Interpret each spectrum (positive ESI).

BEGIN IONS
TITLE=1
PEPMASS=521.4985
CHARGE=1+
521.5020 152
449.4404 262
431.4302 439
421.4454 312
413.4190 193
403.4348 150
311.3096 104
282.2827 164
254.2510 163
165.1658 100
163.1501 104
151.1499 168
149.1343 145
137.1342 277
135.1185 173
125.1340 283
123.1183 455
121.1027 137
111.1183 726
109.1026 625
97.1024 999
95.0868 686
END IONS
Tentative formulas, best first: C34H65O3+, score 0.41. Fragments with one fitting formula: 165.1658 C12H21+, 163.1501 C12H19+, 151.1499 C11H19+, 149.1343 C11H17+, 137.1342 C10H17+, 135.1185 C10H15+, 125.1340 C9H17+, 123.1183 C9H15+, 121.1027 C9H13+, 111.1183 C8H15+, 109.1026 C8H13+, 97.1024 C7H13+, 95.0868 C7H11+. Retention time: 3803 s.

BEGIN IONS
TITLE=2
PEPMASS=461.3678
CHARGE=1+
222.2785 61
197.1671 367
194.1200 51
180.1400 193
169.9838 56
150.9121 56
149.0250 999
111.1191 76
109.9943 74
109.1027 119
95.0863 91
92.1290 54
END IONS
Ion formula C29H49O4+; adduct and structure open. Class: Benzene and substituted derivatives. A better scan would help confirm this. Estimated probability 0.91. Retention time: 3849 s.
Annotated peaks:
95.0863 = C7H11+
109.1027 = C8H13+
111.1191 = C8H15+
149.0250 = C8H5O3+

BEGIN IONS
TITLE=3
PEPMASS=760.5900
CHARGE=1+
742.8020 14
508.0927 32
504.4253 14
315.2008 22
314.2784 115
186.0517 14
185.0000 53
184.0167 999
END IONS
Ion formula probably C42H83NO8P+. A better scan would help confirm this. Retention time: 3839 s.

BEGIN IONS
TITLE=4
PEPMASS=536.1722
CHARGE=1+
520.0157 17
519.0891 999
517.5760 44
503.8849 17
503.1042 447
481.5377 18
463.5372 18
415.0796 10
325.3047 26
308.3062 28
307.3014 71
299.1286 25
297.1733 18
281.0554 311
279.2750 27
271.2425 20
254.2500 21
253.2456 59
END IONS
Likely siloxane background ion. A better scan would help confirm this. Estimated probability 0.93. Retention time: 3811 s.

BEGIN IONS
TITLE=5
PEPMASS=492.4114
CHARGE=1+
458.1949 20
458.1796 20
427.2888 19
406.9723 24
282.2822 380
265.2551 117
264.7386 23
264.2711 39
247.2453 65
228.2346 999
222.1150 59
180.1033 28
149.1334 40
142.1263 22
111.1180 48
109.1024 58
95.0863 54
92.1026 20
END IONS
Tentative formulas, best first: C30H54NO4+, score 0.42. Fragments with one fitting formula: 109.1024 C8H13+, 95.0863 C7H11+. Retention time: 3856 s.

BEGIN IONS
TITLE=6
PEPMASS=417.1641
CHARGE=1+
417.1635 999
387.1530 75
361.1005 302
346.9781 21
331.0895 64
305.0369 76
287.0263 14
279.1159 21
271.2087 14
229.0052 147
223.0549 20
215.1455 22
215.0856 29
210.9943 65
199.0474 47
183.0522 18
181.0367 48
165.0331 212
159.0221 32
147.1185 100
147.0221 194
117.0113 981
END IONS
[M+H]+ of C19H30O6P2; a weak lead is CC(C)(C)c1ccc(OP2OCC3(COP(O)OC3)CO2)c(C(C)(C)C)c1 or something close to it. Estimated probability 0.52. Retention time: 3823 s.
Annotated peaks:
147.0221 = C5H8O3P+
147.1185 = C11H15+
210.9943 = C5H9O5P2+
229.0052 = C5H11O6P2+
305.0369 = C11H15O6P2+
331.0895 = C14H21O5P2+
361.1005 = C15H23O6P2+
387.1530 = C18H29O5P2+
417.1635 = C19H31O6P2+ precursor
Ranked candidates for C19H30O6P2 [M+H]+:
CC(C)(C)c1ccc(OP2OCC3(COP(O)OC3)CO2)c(C(C)(C)C)c1 0.35
CC(C)(C)c1cccc(C(C)(C)C)c1OP1OCC2(COP(O)OC2)CO1 (in silico) 0.03
something else 0.62

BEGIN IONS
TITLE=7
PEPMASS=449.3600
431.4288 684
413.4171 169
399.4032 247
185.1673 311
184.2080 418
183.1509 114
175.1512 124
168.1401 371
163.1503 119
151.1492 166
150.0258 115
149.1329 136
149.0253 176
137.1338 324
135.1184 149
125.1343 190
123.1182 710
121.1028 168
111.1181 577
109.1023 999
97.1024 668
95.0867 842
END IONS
Fragments with one fitting formula: 163.1503 C12H19+, 151.1492 C11H19+, 137.1338 C10H17+, 135.1184 C10H15+, 125.1343 C9H17+, 123.1182 C9H15+, 121.1028 C9H13+, 111.1181 C8H15+, 109.1023 C8H13+, 97.1024 C7H13+, 95.0867 C7H11+. Retention time: 3835 s.

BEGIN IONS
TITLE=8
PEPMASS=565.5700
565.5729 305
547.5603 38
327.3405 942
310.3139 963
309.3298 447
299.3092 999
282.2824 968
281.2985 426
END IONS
Likely N-[2-(hexadecanoylamino)ethyl]octadecanamide, CCCCCCCCCCCCCCCCCC(=O)NCCNC(=O)CCCCCCCCCCCCCCC or a close isomer (C36H72N2O2, [M+H]+). Class: Fatty Acyls. Estimated probability 0.73. Retention time: 3824 s.
Annotated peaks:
281.2985 = C18H37N2+
282.2824 = C18H36NO+
299.3092 = C18H39N2O+
309.3298 = C20H41N2+
310.3139 = C20H40NO+
327.3405 = C20H43N2O+
565.5729 = C36H73N2O2+ precursor
Ranked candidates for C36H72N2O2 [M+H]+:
N-[2-(hexadecanoylamino)ethyl]octadecanamide, CCCCCCCCCCCCCCCCCC(=O)NCCNC(=O)CCCCCCCCCCCCCCC 0.73
something else 0.27

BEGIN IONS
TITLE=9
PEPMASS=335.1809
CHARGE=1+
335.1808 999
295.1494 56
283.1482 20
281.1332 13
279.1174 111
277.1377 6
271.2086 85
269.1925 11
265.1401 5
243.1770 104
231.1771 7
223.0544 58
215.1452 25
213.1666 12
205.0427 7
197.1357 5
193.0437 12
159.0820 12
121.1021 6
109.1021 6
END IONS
Tentative formulas, best first: C20H28ClO2+, score 0.13. Fragments with one fitting formula: 121.1021 C9H13+, 109.1021 C8H13+. Retention time: 3817 s.

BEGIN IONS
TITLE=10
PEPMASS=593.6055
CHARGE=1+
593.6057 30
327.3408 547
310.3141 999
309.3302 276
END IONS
Likely CCCCCCCCCCCCCCCCCC(=O)NCCNC(=O)CCCCCCCCCCCCCCCCC or a close isomer (C38H76N2O2, [M+H]+). Class: Fatty Acyls. Estimated probability 0.75. Retention time: 3844 s.
Annotated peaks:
309.3302 = C20H41N2+
310.3141 = C20H40NO+
327.3408 = C20H43N2O+
593.6057 = C38H77N2O2+ precursor
Ranked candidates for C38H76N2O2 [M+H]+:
CCCCCCCCCCCCCCCCCC(=O)NCCNC(=O)CCCCCCCCCCCCCCCCC 0.75
something else 0.25

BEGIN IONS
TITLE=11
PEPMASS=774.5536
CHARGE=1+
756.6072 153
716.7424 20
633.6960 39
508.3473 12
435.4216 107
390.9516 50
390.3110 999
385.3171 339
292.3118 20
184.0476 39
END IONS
Ion formula C45H77NO7P+; adduct and structure open. Class: Glycerophospholipids. A better scan would help confirm this. Estimated probability 0.97. Retention time: 3823 s.

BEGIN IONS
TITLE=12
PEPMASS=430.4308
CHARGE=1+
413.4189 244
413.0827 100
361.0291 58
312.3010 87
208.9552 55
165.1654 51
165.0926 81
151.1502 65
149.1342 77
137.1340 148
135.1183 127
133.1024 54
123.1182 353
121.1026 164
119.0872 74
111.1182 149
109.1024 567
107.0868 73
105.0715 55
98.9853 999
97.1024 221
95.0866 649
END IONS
Fragments with one fitting formula: 165.1654 C12H21+, 151.1502 C11H19+, 149.1342 C11H17+, 137.1340 C10H17+, 135.1183 C10H15+, 133.1024 C10H13+, 123.1182 C9H15+, 121.1026 C9H13+, 119.0872 C9H11+, 111.1182 C8H15+, 109.1024 C8H13+, 107.0868 C8H11+, 105.0715 C8H9+, 97.1024 C7H13+, 95.0866 C7H11+. Retention time: 3797 s.

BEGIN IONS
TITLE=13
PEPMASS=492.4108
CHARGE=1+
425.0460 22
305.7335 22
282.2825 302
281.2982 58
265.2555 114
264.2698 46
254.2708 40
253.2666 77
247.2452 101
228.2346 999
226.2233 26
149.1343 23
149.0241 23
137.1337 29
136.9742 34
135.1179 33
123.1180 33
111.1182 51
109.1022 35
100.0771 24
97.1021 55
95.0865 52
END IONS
Tentative formulas, best first: C30H54NO4+, score 0.25. Fragments with one fitting formula: 111.1182 C8H15+, 97.1021 C7H13+, 95.0865 C7H11+. Retention time: 3791 s.

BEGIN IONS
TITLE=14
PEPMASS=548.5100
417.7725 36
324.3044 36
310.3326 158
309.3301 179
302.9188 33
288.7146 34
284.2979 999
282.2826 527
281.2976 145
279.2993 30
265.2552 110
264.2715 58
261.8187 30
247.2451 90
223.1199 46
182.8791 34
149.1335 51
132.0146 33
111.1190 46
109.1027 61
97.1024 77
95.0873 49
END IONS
Tentative formulas, best first: C35H66NO3+, score 0.57. Top candidate: [M+H]+ of C35H65NO3. Under C35H66NO3+: assigned ions: 284.2979 C18H38NO+, 282.2826 C18H36NO+, 265.2552 C18H33O+, 264.2715 C18H34N+, 247.2451 C18H31+, 149.1335 C11H17+, 111.1190 C8H15+, 109.1027 C8H13+, 97.1024 C7H13+, 95.0873 C7H11+. Retention time: 3792 s.

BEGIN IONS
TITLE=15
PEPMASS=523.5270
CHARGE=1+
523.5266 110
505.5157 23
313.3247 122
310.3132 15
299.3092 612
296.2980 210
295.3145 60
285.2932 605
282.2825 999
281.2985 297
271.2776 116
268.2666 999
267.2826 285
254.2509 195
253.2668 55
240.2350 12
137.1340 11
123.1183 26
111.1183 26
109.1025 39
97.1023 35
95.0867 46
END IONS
Ion formula probably C33H67N2O2+. A better scan would help confirm this. Estimated probability 0.51. Retention time: 3834 s.
Annotated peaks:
95.0867 = C7H11+
253.2668 = C16H33N2+
254.2509 = C16H32NO+
267.2826 = C17H35N2+
268.2666 = C17H34NO+
271.2776 = C16H35N2O+
281.2985 = C18H37N2+
282.2825 = C18H36NO+
285.2932 = C17H37N2O+
295.3145 = C19H39N2+
296.2980 = C19H38NO+
299.3092 = C18H39N2O+
313.3247 = C19H41N2O+
523.5266 = C33H67N2O2+ precursor

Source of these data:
Sample origin: Mus musculus
Instrument: LTQ Orbitrap Velos
Preparation in this study: Lipid extraction from about 2x10^5 dendritic cells; LC-MS in positive ion mode on an LTQ Orbitrap Velos.
Material: dendritic cells
Time: 24 h
Treatment: mock inoculum
Method: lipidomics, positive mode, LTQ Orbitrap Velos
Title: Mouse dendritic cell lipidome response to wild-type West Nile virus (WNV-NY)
